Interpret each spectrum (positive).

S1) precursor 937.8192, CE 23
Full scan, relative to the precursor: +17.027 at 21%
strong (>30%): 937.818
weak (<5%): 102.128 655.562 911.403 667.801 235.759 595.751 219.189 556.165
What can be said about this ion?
The ion is C59H110NaO6+. Another ion of the same compound would help confirm this. tR 13.2 min.

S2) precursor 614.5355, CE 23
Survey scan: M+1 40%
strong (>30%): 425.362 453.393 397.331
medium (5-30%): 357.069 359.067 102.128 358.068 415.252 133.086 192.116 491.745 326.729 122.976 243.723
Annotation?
Ion C36H72NO6+, likely [M+NH4]+ of C36H68O6; structure open. Likely class: Glycerolipids. A better scan would help confirm this. Confidence 0.93. tR 13.2 min.
Assigned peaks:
397.331 C24H45O4+
425.362 C26H49O4+ loss of C10H23NO2
453.393 C28H53O4+ loss of C8H19NO2

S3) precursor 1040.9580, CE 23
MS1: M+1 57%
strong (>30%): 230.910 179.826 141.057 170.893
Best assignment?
Best ion formula, uncertain: C67H126NO6+. Some main peaks are unassigned, so the spectrum may be mixed. tR 13.1 min.

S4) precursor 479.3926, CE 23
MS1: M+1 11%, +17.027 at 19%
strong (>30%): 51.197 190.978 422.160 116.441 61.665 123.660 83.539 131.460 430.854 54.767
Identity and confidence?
Best ion formula, uncertain: C29H52NO4+. What was isolated is the M+1 isotope of that ion. tR 13.0 min.

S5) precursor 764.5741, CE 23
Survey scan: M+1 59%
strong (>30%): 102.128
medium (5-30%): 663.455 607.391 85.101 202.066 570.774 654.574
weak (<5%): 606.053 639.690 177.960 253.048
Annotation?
Unassigned. tR 13.0 min.

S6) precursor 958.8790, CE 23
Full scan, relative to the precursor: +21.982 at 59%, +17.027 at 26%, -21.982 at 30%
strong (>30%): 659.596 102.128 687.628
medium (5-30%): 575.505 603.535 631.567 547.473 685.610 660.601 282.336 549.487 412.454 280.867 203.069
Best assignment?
Best ion formula, uncertain: C61H116NO6+. A better scan would help confirm this. Confidence 0.87. tR 13.2 min.
Assigned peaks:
547.473 C35H63O4+
549.487 C35H65O4+
575.505 C37H67O4+
603.535 C39H71O4+
631.567 C41H75O4+
659.596 C43H79O4+
687.628 C45H83O4+

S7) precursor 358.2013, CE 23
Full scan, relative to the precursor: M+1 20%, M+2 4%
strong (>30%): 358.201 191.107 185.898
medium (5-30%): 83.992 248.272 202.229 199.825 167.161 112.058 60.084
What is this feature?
Best ion formula, uncertain: C21H28NO4+. tR 13.0 min.

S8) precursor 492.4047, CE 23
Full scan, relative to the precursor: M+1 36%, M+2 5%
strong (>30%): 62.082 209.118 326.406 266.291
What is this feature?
Best ion formula, uncertain: C30H54NO4+. A better scan would help confirm this. Some main peaks are unassigned, so the spectrum may be mixed. tR 13.1 min.

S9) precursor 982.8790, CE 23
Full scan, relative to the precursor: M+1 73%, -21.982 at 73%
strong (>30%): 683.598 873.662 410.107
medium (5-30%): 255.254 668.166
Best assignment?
Ion C63H116NO6+, likely [M+NH4]+ of C63H112O6; structure open. tR 13.1 min.

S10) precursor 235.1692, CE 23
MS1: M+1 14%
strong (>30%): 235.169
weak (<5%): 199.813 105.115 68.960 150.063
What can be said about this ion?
Best ion formula, uncertain: C15H23O2+. A better scan would help confirm this. tR 13.0 min.

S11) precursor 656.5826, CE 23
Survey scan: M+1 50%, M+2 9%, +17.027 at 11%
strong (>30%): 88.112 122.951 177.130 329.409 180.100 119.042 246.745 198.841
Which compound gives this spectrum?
Best ion formula, uncertain: C39H78NO6+. A better scan would help confirm this. Some main peaks are unassigned, so the spectrum may be mixed. tR 13.1 min.

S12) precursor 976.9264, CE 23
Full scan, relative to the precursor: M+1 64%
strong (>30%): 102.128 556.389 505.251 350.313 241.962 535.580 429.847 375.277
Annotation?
Best ion formula, uncertain: C62H122NO6+. tR 13.1 min.

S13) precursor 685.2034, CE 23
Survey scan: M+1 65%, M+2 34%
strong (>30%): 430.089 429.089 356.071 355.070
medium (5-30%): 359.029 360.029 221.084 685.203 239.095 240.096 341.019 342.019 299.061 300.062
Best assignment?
Reads as siloxane background ion. Confidence 0.95. tR 13.1 min.

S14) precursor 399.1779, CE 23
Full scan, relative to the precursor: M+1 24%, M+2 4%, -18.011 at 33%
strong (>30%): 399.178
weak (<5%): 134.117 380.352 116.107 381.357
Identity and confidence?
Best ion formula, uncertain: C21H28NaO6+. Another ion of the same compound would help confirm this. tR 13.0 min.

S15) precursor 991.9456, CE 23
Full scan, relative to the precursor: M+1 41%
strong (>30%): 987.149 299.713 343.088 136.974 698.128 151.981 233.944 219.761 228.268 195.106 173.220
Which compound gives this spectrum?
Best ion formula, uncertain: C63H124NO6+. What was isolated is the M+1 isotope of that ion. tR 13.1 min.

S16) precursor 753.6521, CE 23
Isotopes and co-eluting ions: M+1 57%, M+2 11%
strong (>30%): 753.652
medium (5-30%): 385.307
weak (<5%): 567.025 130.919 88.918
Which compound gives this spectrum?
A weak lead: CE 24:3, C51H86O2, [M+Na]+. A better scan would help confirm this. Confidence 0.58. tR 13.1 min.
Assigned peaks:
385.307 C24H42NaO2+
753.652 precursor

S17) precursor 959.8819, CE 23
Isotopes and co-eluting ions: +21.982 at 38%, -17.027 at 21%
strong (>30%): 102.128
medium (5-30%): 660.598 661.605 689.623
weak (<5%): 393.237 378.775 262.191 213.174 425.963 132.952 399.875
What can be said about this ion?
The ion is C61H116NO6+. Likely class: Glycerolipids. What was isolated is the M+1 isotope of that ion. Confidence 0.96. tR 13.2 min.

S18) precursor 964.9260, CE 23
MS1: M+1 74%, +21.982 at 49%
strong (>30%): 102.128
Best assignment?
Best ion formula, uncertain: C61H122NO6+. Likely class: Glycerolipids. A better scan would help confirm this. Confidence 0.78. tR 13.0 min.

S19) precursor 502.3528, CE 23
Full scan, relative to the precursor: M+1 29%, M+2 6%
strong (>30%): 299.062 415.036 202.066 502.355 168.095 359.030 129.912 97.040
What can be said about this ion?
Reads as siloxane background ion. A better scan would help confirm this. Confidence 0.93. tR 13.2 min.

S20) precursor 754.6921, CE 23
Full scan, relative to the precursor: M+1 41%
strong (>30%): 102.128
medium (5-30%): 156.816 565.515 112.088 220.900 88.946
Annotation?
Best ion formula, uncertain: C46H92NO6+. Confidence 0.82. tR 13.1 min.

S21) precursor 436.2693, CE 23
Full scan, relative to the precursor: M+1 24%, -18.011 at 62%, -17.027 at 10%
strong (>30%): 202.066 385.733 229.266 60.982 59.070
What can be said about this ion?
Best ion formula, uncertain: C24H38NO6+. Some main peaks are unassigned, so the spectrum may be mixed. tR 13.1 min.

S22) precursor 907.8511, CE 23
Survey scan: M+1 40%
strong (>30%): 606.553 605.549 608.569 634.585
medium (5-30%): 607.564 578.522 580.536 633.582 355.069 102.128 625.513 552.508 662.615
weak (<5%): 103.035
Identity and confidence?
The ion is C57H112NO6+. What was isolated is the M+1 isotope of that ion. tR 13.1 min.

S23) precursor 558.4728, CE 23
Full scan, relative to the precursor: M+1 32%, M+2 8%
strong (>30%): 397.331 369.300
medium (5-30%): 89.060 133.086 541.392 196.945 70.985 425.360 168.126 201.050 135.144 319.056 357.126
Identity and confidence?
Ion C32H64NO6+, likely [M+NH4]+ of C32H60O6; structure open. Likely class: Glycerolipids. A better scan would help confirm this. Confidence 0.93. tR 13.1 min.
Candidates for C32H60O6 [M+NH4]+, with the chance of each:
2,2-bis(octanoyloxymethyl)butyl decanoate, CCCCCCCCCC(=O)OCC(CC)(COC(=O)CCCCCCC)COC(=O)CCCCCCC 8%
something else 92%
Assigned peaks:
369.300 C22H41O4+ loss of C10H23NO2
397.331 C24H45O4+ loss of C8H19NO2

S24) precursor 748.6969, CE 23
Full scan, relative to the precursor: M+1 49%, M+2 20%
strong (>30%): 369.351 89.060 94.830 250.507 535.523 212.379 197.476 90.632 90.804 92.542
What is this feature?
Probably CE 24:3, C51H86O2, as [M+NH4]+. Some main peaks are unassigned, so the spectrum may be mixed. tR 13.1 min.

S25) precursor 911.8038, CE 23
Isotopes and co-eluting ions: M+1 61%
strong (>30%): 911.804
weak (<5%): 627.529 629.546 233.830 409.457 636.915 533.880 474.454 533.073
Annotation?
The ion is C57H108NaO6+. A better scan would help confirm this. tR 13.1 min.

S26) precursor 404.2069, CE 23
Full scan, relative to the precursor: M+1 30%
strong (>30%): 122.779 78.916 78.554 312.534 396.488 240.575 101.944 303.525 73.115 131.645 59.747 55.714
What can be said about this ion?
Best ion formula, uncertain: C22H30NO6+. Another ion of the same compound would help confirm this. Some main peaks are unassigned, so the spectrum may be mixed. tR 13.2 min.

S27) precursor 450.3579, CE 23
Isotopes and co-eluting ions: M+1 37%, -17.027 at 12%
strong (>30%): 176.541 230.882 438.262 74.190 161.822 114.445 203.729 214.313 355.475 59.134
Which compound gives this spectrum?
Best ion formula, uncertain: C27H48NO4+. Some main peaks are unassigned, so the spectrum may be mixed. tR 13.1 min.

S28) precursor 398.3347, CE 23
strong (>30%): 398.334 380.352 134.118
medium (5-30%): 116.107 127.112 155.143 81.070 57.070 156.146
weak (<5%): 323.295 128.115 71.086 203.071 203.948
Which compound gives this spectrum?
The ion is C24H45O4+. What was isolated is the M+1 isotope of that ion. The spectrum may be mixed. tR 13.0 min.

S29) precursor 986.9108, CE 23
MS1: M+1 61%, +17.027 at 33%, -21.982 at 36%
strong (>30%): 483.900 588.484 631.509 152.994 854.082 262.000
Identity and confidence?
Best ion formula, uncertain: C63H120NO6+. Some main peaks are unassigned, so the spectrum may be mixed. tR 13.1 min.

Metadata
Organism: Homo sapiens
Instrument: Thermo Orbitrap Exploris 240
Sample metadata: material: cultured fibroblast cells; time: 48 hours post infection; strain: HFF-hTERT fibroblasts; treatment: mock infection; chromatography: Reversed phase; Phenomenex Kinetex C18 (100 x 2.1mm,2.6um); infection status: Uninfected
Study: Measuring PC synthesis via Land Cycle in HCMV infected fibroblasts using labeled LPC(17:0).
